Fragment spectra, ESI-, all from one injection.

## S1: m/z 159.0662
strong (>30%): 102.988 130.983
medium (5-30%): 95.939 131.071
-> Composition C7H11O4-; not identified further. A better scan would help confirm this. Some main peaks are unassigned, so the spectrum may be mixed. Elutes at 8.3 min. Collision energy 35.

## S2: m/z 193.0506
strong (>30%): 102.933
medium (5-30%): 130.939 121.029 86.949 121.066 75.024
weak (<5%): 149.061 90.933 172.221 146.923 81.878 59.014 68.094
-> Tentative composition C10H9O4-. Some main peaks are unassigned, so the spectrum may be mixed. Elutes at 8.3 min. Collision energy 35.

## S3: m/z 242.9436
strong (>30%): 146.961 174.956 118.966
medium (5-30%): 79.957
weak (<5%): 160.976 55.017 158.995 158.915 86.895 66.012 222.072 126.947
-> Likely inorganic or metal-containing ion. A better scan would help confirm this. Elutes at 8.3 min. Collision energy 35.

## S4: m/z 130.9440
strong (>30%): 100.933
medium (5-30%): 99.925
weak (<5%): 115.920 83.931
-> Likely inorganic or metal-containing ion. Elutes at 8.3 min. Collision energy 35.

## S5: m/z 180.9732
strong (>30%): 112.985 [C2F3O2- loss of CHNaO2] 92.993 136.983 [C2HF3NaO2- loss of CO2]
medium (5-30%): 93.034 159.189 92.920 56.988 78.112 72.931 83.070
-> Tentatively Trifluoroacetic acid, O=C(O)C(F)(F)F (C2HF3O2, [M-H+HCOONa]-). Another ion of the same compound would help confirm this. The spectrum may be mixed. Elutes at 8.4 min. Collision energy 35.

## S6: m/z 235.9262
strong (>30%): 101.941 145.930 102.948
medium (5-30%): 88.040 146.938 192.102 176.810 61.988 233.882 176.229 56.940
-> Likely inorganic or metal-containing ion. Elutes at 8.3 min. Collision energy 35.

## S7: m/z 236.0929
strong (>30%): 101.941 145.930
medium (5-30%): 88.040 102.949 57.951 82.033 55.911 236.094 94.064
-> Likely formula C12H15NO4 ([M-H]-, ion C12H14NO4-). Some main peaks are unassigned, so the spectrum may be mixed. The spectrum may be mixed. Elutes at 8.3 min. Collision energy 35.

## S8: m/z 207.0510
strong (>30%): 73.029 [C3H5O2-] 93.034 [C6H5O-] 59.014 [C2H3O2-] 161.045 [C6H9O5- loss of CH2O2] 137.024 135.045 87.008 [C3H3O3-]
medium (5-30%): 63.063 140.154 79.102 79.957 105.135 73.031
-> Tentative composition C7H11O7-. The spectrum may be mixed. Elutes at 8.3 min. Collision energy 35.

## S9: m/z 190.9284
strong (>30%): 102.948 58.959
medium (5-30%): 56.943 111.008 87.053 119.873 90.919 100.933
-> Likely inorganic or metal-containing ion. Elutes at 8.3 min. Collision energy 35.

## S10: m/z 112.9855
strong (>30%): 68.995 [CF3- loss of CO2]
medium (5-30%): 84.990 [CF3O- loss of CO]
weak (<5%): 112.985 [C2F3O2- precursor] 60.062 111.119
-> Tentatively Trifluoroacetic acid, O=C(O)C(F)(F)F or a related isomer (C2HF3O2, [M-H]-). Likely class: Carboxylic acids and derivatives. Elutes at 8.3 min. Collision energy 35.
Chance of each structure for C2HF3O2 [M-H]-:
- 48% Trifluoroacetic acid, O=C(O)C(F)(F)F
- 52% something else

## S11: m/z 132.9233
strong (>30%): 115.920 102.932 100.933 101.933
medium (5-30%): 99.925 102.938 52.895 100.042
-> Likely inorganic or metal-containing ion. Elutes at 8.3 min. Collision energy 35.

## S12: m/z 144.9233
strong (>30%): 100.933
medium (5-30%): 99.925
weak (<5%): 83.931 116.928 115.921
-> Likely inorganic or metal-containing ion. Elutes at 8.3 min. Collision energy 35.

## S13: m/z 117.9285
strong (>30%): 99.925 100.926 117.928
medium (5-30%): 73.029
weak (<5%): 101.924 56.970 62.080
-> Likely inorganic or metal-containing ion. Elutes at 8.3 min. Collision energy 35.

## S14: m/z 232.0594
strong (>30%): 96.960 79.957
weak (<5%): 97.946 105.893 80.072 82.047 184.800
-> Likely inorganic or metal-containing ion. Elutes at 8.3 min. Collision energy 35.

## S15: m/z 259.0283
strong (>30%): 179.071 [C10H11O3- (*Oc1ccc(C(=O)OCCC)cc1)]
medium (5-30%): 92.026 [C6H4O-•] 102.948 137.024 [C7H5O3-] 136.016 [C7H4O3-•] 93.034 [C6H5O-] 259.028 [C10H11O6S- precursor] 146.938 79.957
weak (<5%): 96.969 78.959 58.959 61.988 57.942 170.873 139.007 58.893 244.228
-> Likely propyl 4-hydroxybenzoate sulfate, CCCOC(=O)c1ccc(OS(=O)(=O)O)cc1 (C10H12O6S, [M-H]-). Elutes at 8.3 min. Collision energy 35.
Chance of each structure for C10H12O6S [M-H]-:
- 76% propyl 4-hydroxybenzoate sulfate, CCCOC(=O)c1ccc(OS(=O)(=O)O)cc1
- 24% something else

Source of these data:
Organism or sample type: Homo sapiens
Mass spectrometer: Thermo Fusion Tribrid Orbitrap
Clinical group: non-IBD control
Treatment: none (non-IBD control)
Material: colon biopsy
Sample: factor: Control; sample source: Biopsy; chromatography: Reversed phase; ACQUITY UPLC CSH C18 (100 x 1 mm, 1.7 um)
Dataset: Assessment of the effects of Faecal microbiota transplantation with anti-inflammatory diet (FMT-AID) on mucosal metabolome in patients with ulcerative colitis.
